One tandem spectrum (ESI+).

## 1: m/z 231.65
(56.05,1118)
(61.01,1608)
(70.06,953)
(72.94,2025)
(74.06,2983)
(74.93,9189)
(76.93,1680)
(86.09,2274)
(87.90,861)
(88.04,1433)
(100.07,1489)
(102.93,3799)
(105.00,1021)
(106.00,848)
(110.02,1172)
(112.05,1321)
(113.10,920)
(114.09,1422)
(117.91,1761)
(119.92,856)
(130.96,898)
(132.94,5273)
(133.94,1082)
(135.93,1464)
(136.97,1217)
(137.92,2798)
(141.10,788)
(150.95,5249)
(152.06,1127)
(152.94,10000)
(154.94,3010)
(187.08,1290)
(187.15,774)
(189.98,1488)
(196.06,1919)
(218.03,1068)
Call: Likely inorganic or metal-containing ion. A better scan would help confirm this. RT = 8.7 min

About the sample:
Organism: Brachypodium distachyon
Acquired on: TripleTOF 6600
Preparation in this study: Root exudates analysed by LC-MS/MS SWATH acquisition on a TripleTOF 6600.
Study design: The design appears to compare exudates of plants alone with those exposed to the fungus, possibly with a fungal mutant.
Method: LC-MS/MS SWATH, TripleTOF 6600
Material: root exudate
Data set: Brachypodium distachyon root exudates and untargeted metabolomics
Tags: Untargeted metabolomics
Accession: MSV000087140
